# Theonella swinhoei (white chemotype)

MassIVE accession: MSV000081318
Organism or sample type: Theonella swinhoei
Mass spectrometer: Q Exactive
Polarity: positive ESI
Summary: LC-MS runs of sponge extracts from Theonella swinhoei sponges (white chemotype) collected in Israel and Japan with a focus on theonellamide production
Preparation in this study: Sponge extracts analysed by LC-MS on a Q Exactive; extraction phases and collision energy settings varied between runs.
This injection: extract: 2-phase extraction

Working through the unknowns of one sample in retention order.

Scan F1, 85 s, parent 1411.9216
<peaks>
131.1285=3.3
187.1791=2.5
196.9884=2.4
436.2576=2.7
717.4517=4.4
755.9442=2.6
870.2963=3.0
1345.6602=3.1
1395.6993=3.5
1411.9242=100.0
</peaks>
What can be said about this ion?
Ion formula probably C78H132NaO20+. This scan alone may not settle the call.

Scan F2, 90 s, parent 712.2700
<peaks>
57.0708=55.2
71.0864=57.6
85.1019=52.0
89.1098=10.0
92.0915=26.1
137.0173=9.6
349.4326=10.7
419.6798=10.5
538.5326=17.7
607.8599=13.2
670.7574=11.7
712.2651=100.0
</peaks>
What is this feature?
Small ions: 85.1019 C6H13+, 71.0864 C5H11+, 57.0708 C4H9+. No formula scored well. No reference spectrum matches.

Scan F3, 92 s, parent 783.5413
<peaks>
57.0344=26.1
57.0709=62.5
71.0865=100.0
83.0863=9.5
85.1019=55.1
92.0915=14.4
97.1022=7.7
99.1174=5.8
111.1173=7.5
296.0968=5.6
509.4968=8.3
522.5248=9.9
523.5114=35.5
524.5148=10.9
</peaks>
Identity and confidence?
Small ions: 111.1173 C8H15+, 99.1174 C7H15+, 97.1022 C7H13+, 85.1019 C6H13+, 83.0863 C6H11+, 71.0865 C5H11+, 57.0344 C3H5O+. No formula scored well. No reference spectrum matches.

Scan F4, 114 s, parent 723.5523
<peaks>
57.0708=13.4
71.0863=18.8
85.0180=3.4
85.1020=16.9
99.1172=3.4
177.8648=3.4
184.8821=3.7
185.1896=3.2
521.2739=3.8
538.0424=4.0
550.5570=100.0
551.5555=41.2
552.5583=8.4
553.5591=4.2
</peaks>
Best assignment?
Small ions: 85.1020 C6H13+, 71.0863 C5H11+, 57.0708 C4H9+. Candidate ion formulas, none certain: C41H75N2O8+ 0.47. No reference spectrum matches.

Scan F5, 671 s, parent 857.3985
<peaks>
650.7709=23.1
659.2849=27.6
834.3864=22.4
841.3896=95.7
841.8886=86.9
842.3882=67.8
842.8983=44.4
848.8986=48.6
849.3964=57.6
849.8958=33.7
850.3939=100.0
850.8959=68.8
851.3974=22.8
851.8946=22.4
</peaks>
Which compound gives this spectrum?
No formula scored well. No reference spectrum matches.

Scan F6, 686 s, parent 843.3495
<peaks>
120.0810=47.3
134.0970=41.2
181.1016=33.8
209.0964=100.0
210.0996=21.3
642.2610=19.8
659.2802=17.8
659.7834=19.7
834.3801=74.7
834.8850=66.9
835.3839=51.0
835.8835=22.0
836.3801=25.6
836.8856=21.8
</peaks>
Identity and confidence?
Small ions: 134.0970 C9H12N+, 120.0810 C8H10N+. No formula scored well. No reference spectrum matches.

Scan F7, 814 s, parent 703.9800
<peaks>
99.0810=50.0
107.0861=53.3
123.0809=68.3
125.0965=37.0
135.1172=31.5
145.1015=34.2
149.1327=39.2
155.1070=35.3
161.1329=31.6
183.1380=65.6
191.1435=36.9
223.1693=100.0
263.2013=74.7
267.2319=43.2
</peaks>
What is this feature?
Small ions: 161.1329 C12H17+, 149.1327 C11H17+, 145.1015 C11H13+, 135.1172 C10H15+, 125.0965 C8H13O+, 123.0809 C8H11O+, 107.0861 C8H11+, 99.0810 C6H11O+. No formula scored well. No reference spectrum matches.

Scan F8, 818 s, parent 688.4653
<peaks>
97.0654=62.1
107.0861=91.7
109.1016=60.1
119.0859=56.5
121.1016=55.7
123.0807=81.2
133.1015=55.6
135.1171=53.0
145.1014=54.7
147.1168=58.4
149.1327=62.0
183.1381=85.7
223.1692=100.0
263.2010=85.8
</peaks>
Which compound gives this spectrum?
Small ions: 149.1327 C11H17+, 147.1168 C11H15+, 145.1014 C11H13+, 135.1171 C10H15+, 133.1015 C10H13+, 123.0807 C8H11O+, 121.1016 C9H13+, 119.0859 C9H11+, 109.1016 C8H13+, 107.0861 C8H11+, 97.0654 C6H9O+. Candidate ion formulas, none certain: C36H66NO11+ 0.14. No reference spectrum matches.

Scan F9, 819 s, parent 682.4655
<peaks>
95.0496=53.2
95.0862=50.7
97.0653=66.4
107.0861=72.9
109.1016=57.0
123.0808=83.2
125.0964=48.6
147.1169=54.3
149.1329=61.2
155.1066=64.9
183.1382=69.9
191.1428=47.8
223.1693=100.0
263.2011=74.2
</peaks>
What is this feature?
Small ions: 149.1329 C11H17+, 147.1169 C11H15+, 125.0964 C8H13O+, 123.0808 C8H11O+, 109.1016 C8H13+, 107.0861 C8H11+, 97.0653 C6H9O+, 95.0862 C7H11+, 95.0496 C6H7O+. No formula scored well. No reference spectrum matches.

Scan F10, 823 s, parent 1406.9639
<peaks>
97.0655=31.1 = C6H9O+
105.0704=19.6 = C8H9+
107.0861=33.2 = C8H11+
109.1017=23.1 = C8H13+
123.0808=44.7 = C8H11O+
125.0965=23.3 = C8H13O+
133.1014=25.2 = C10H13+
145.1014=28.6 = C11H13+
147.1170=23.8 = C11H15+
155.1068=28.1 = C9H15O2+
159.1169=30.1 = C12H15+
183.1382=30.1 = C11H19O2+
223.1694=100.0 = C14H23O2+
263.2007=55.9 = C17H27O2+
</peaks>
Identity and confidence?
[M+NH4]+ of C78H132O20; a weak lead is Swinholide A, COC1CC(C)OC(CCC(C)C(O)C(C)C2OC(=O)C=CC(C)=CCC(O)CC3C=CCC(CC(OC)C(C)C(O)CC(O)C(C)C(C(C)C(O)C(C)CCC4CC(OC)CC(C)O4)OC(=O)C=CC(C)=CCC(O)CC4C=CCC(CC(OC)C(C)C(O)CC(O)C2C)O4)O3)C1 or something close to it. Estimated probability 0.51.

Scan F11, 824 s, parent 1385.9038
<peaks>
97.0653=2.3 = C6H9O+
107.0862=5.5 = C8H11+
123.0810=6.1 = C8H11O+
145.1015=2.4 = C11H13+
155.1069=2.5 = C9H15O2+
223.1688=10.5
263.2018=5.7 = C17H27O2+
691.4378=9.0
717.4572=5.9
718.4632=2.6
1101.6846=5.1
1102.6689=2.7
1369.9011=2.3
1385.9082=100.0 = C76H130NaO20+ precursor
</peaks>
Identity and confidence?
Ion formula probably C76H130NaO20+. Estimated probability 0.56.
Chance of each structure for C76H130O20 [M+Na]+: hurghadolide A, COC1CC(C)OC(CCC(C)C(O)C(C)C2OC(=O)C=CC(C)=CCC(O)CC3C=CCC(CC(OC)C(C)C(O)CC(O)C(C)C(C(C)C(O)C(C)CCC4CC(OC)CC(C)O4)OC(=O)C(C)=CCC(O)CC4C=CCC(CC(OC)C(C)C(O)CC(O)C2C)O4)O3)C1 (11%); other (89%)

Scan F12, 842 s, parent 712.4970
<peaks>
107.0861=53.3 = C8H11+
121.1015=37.4 = C9H13+
123.0808=64.0 = C8H11O+
145.1013=36.3 = C11H13+
147.1169=40.8 = C11H15+
149.1327=43.7 = C11H17+
155.1068=43.4 = C9H15O2+
159.1169=36.8 = C12H15+
183.1382=79.9 = C11H19O2+
191.1433=42.1 = C13H19O+
223.1693=100.0 = C14H23O2+
263.2007=81.1 = C17H27O2+
267.2322=50.6 = C17H31O2+
283.2638=36.2 = C18H35O2+
</peaks>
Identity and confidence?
Likely formula C39H66O10 ([M+NH4]+, ion C39H70NO10+). Estimated probability 0.82.
Chance of each structure for C39H66O10 [M+NH4]+: COC1CC(CC2CCC(C)C(C(C)C(=O)O)O2)OC2(OC(C)(C3CCC(C)(C4OC(C5OC(O)C(C)CC5C)CC4C)O3)CC2C)C1C (9%); COC1CC(C)OC(CCC(C)C(O)C(C)C2OC(=O)C=CC(C)=CCC(O)CC3C=CCC(CC(OC)C(C)C(O)CC(O)C2C)O3)C1 (6%); other (85%)

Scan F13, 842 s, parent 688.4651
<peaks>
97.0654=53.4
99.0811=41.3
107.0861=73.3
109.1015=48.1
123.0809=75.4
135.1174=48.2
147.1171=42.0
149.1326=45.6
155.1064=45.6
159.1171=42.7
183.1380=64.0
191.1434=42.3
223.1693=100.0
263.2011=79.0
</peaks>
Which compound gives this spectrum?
Small ions: 159.1171 C12H15+, 149.1326 C11H17+, 147.1171 C11H15+, 135.1174 C10H15+, 123.0809 C8H11O+, 109.1015 C8H13+, 107.0861 C8H11+, 99.0811 C6H11O+, 97.0654 C6H9O+. Candidate ion formulas, none certain: C36H66NO11+ 0.09. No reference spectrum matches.

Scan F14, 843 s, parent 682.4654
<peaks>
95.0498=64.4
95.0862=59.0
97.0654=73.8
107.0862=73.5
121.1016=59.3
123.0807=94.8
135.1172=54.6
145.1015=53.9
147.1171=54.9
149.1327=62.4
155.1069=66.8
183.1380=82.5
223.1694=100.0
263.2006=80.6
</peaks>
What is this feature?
Small ions: 149.1327 C11H17+, 147.1171 C11H15+, 145.1015 C11H13+, 135.1172 C10H15+, 123.0807 C8H11O+, 121.1016 C9H13+, 107.0862 C8H11+, 97.0654 C6H9O+, 95.0862 C7H11+, 95.0498 C6H7O+. Candidate ion formulas, none certain: C34H69NO10P+ 0.50. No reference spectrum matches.

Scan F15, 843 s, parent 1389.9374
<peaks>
97.0655=31.9 = C6H9O+
107.0862=40.3 = C8H11+
123.0808=59.3 = C8H11O+
125.0967=25.6 = C8H13O+
145.1013=31.3 = C11H13+
147.1169=30.4 = C11H15+
149.1326=27.5 = C11H17+
155.1066=33.0 = C9H15O2+
159.1171=31.4 = C12H15+
183.1381=33.7 = C11H19O2+
223.1694=100.0 = C14H23O2+
263.2007=59.2 = C17H27O2+
1386.9130=24.5
1387.9138=64.8
</peaks>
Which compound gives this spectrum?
[M+H]+ of C78H132O20; a weak lead is COC1CC(C)OC(CCC(C)C(O)C(C)C2OC(=O)C=CC(C)=CCC(O)CC3C=CCC(CC(OC)C(C)C(O)CC(O)C(C)C(C(C)C(O)C(C)CCC4CC(OC)CC(C)O4)OC(=O)C=CC(C)=CCC(O)CC4C=CC(CO4)CC(OC)C(C)C(O)CC(O)C2C)O3)C1 or something close to it. Estimated probability 0.51.

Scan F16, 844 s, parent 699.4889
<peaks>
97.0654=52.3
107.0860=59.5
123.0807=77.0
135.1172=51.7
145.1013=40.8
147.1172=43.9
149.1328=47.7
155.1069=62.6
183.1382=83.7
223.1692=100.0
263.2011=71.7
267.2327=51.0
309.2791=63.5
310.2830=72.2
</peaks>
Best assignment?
Candidate ion formulas, none certain: C35H71O13+ 0.77; C36H67N4O9+ 0.14. Top candidate: [M+H]+ of C35H70O13. Under C35H71O13+: assigned ions: 309.2791 C20H37O2+, 267.2327 C17H31O2+, 263.2011 C17H27O2+, 223.1692 C14H23O2+, 183.1382 C11H19O2+, 155.1069 C9H15O2+, 149.1328 C11H17+, 147.1172 C11H15+, 145.1013 C11H13+, 135.1172 C10H15+, 123.0807 C8H11O+, 107.0860 C8H11+, 97.0654 C6H9O+. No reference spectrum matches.

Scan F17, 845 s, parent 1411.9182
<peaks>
107.0860=1.0 = C8H11+
123.0811=1.0 = C8H11O+
145.1013=0.8 = C11H13+
223.1691=2.0
224.1730=1.0
263.2008=1.0 = C17H27O2+
495.3289=2.9 = C35H43O2+
717.4542=8.4
718.4586=3.4
939.5742=1.5 = C50H83O16+
1127.6871=3.6
1128.6870=2.5
1189.8035=1.1
1411.9235=100.0 = C78H132NaO20+ precursor
</peaks>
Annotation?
Ion formula probably C78H132NaO20+. Estimated probability 0.72.

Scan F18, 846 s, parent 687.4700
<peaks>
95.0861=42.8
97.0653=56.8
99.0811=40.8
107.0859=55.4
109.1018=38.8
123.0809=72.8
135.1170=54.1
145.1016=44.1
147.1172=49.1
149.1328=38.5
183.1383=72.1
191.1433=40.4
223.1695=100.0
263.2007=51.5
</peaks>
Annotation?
Small ions: 149.1328 C11H17+, 147.1172 C11H15+, 145.1016 C11H13+, 135.1170 C10H15+, 123.0809 C8H11O+, 109.1018 C8H13+, 107.0859 C8H11+, 99.0811 C6H11O+, 97.0653 C6H9O+, 95.0861 C7H11+. Candidate ion formulas, none certain: C37H67O11+ 0.15. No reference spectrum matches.

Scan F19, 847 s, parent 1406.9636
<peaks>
97.0654=30.6 = C6H9O+
107.0860=31.9 = C8H11+
123.0808=46.7 = C8H11O+
125.0964=25.0 = C8H13O+
133.1013=23.2 = C10H13+
135.1170=21.5 = C10H15+
145.1014=25.7 = C11H13+
147.1170=25.7 = C11H15+
149.1328=22.9 = C11H17+
155.1068=31.7 = C9H15O2+
159.1170=25.6 = C12H15+
183.1382=32.1 = C11H19O2+
223.1693=100.0 = C14H23O2+
263.2007=60.4 = C17H27O2+
</peaks>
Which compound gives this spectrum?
[M+NH4]+ of C78H132O20; a weak lead is Swinholide A, COC1CC(C)OC(CCC(C)C(O)C(C)C2OC(=O)C=CC(C)=CCC(O)CC3C=CCC(CC(OC)C(C)C(O)CC(O)C(C)C(C(C)C(O)C(C)CCC4CC(OC)CC(C)O4)OC(=O)C=CC(C)=CCC(O)CC4C=CCC(CC(OC)C(C)C(O)CC(O)C2C)O4)O3)C1 or something close to it. Estimated probability 0.51.

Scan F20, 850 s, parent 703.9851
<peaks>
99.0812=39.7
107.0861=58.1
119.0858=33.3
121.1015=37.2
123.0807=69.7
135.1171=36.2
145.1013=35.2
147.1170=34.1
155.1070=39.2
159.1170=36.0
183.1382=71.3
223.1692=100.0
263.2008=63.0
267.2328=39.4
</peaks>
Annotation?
Small ions: 159.1170 C12H15+, 155.1070 C9H15O2+, 147.1170 C11H15+, 145.1013 C11H13+, 135.1171 C10H15+, 123.0807 C8H11O+, 121.1015 C9H13+, 119.0858 C9H11+, 107.0861 C8H11+, 99.0812 C6H11O+. No formula scored well. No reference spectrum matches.

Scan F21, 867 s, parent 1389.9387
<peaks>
97.0654=32.0 = C6H9O+
107.0860=30.3 = C8H11+
109.1018=24.6 = C8H13+
121.1017=23.1 = C9H13+
123.0808=46.9 = C8H11O+
135.1172=29.1 = C10H15+
145.1015=30.2 = C11H13+
147.1171=35.5 = C11H15+
155.1066=28.7 = C9H15O2+
159.1168=36.4 = C12H15+
183.1383=26.6 = C11H19O2+
223.1696=100.0 = C14H23O2+
263.2010=48.9 = C17H27O2+
1387.9097=34.3
</peaks>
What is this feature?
[M+H]+ of C78H132O20; a weak lead is COC1CC(C)OC(CCC(C)C(O)C(C)C2OC(=O)C=CC(C)=CCC(O)CC3C=CCC(CC(OC)C(C)C(O)CC(O)C(C)C(C(C)C(O)C(C)CCC4CC(OC)CC(C)O4)OC(=O)C=CC(C)=CCC(O)CC4C=CC(CO4)CC(OC)C(C)C(O)CC(O)C2C)O3)C1 or something close to it. Estimated probability 0.51.

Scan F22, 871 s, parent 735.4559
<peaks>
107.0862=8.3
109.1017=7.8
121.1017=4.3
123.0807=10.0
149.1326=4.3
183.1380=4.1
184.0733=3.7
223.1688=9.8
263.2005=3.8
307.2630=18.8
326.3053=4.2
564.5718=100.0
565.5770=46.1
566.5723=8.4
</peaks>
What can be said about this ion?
Small ions: 123.0807 C8H11O+, 109.1017 C8H13+, 107.0862 C8H11+. No formula scored well. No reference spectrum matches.

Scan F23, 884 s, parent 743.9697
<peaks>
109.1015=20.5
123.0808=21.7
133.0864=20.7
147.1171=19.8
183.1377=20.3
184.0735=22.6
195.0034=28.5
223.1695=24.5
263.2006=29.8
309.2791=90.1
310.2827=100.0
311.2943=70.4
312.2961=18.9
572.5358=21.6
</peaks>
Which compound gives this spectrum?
Small ions: 147.1171 C11H15+, 133.0864 C6H13O3+, 123.0808 C8H11O+, 109.1015 C8H13+. No formula scored well. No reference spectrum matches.

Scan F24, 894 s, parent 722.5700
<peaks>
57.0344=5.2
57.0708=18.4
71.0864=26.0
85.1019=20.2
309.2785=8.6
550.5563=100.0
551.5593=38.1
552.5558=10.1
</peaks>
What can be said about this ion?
Small ions: 85.1019 C6H13+, 71.0864 C5H11+, 57.0344 C3H5O+. No formula scored well. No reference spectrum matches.

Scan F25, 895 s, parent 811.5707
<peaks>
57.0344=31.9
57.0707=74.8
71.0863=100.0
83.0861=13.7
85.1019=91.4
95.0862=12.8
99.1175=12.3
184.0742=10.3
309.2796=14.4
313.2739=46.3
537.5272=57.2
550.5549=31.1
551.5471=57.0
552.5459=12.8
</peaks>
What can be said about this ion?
Small ions: 99.1175 C7H15+, 95.0862 C7H11+, 85.1019 C6H13+, 83.0861 C6H11+, 71.0863 C5H11+, 57.0707 C4H9+, 57.0344 C3H5O+. No formula scored well. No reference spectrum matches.

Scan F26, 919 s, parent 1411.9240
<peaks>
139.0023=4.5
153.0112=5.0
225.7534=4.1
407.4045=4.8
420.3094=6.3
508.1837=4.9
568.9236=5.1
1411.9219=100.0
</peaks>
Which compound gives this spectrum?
Ion formula probably C78H132NaO20+. This scan alone may not settle the call.

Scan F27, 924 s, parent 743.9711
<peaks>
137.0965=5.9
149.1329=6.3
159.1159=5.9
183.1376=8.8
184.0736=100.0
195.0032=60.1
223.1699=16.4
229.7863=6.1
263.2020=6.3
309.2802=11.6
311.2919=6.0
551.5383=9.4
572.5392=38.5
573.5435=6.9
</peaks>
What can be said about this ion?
Small ions: 149.1329 C11H17+, 137.0965 C9H13O+. No formula scored well. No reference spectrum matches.

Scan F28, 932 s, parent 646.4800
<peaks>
92.0840=8.9
95.0861=5.1 = C7H11+
104.1076=48.9 = C5H14NO+
133.0854=6.8
184.0734=91.4 = C5H15NO4P+
185.0775=4.5
309.2792=38.2 = C20H37O2+
326.2022=5.4
369.3366=8.4 = C23H45O3+
395.3701=6.0
550.2548=6.6
550.5549=100.0
644.6061=33.7
646.4812=15.6 = C35H69NO7P+ precursor
</peaks>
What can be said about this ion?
Ion formula probably C35H69NO7P+. Estimated probability 0.54.

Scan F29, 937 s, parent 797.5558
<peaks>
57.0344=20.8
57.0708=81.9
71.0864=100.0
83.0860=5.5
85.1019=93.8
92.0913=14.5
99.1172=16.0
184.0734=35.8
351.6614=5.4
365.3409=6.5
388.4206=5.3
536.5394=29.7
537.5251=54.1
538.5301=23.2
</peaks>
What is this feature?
Small ions: 99.1172 C7H15+, 85.1019 C6H13+, 83.0860 C6H11+, 71.0864 C5H11+, 57.0708 C4H9+, 57.0344 C3H5O+. No formula scored well. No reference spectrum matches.
